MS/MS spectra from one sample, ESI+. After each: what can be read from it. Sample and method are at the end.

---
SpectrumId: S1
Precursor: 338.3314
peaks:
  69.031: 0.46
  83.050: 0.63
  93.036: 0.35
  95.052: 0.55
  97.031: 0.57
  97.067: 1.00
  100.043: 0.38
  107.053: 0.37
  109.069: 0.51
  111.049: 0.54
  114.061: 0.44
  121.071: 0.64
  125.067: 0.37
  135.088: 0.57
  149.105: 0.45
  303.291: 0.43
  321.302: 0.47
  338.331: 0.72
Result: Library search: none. No formula scored well. By mass alone: 83.050 C5H7O+. Observed at 407 s.

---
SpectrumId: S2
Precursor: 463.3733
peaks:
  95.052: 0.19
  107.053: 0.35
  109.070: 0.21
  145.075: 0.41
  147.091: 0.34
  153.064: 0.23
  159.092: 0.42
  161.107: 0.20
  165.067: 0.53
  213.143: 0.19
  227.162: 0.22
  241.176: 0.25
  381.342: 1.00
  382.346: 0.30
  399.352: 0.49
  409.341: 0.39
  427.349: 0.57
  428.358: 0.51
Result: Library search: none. No formula scored well. Neutral losses: 3 H2O to 409.341. By mass alone: 161.107 C10H13N2+, 159.092 C10H11N2+. Observed at 396 s.

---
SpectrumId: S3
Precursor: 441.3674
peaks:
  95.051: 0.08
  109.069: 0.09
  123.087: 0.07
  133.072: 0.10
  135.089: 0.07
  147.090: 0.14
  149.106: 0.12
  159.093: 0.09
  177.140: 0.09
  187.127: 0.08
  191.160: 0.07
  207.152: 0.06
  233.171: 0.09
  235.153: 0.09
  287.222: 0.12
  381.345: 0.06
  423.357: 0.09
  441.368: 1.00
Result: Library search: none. No formula scored well. Neutral losses: H2O to 423.357, C2H4O2 to 381.345. Observed at 396 s.

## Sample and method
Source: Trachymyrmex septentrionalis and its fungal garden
Instrument: impact HD
This injection: material: fungus garden; latitude and longitude as deposited: 34.92 N, 79.35 W; extract: dichloromethane:methanol 2:1; chamber: bottom
Project: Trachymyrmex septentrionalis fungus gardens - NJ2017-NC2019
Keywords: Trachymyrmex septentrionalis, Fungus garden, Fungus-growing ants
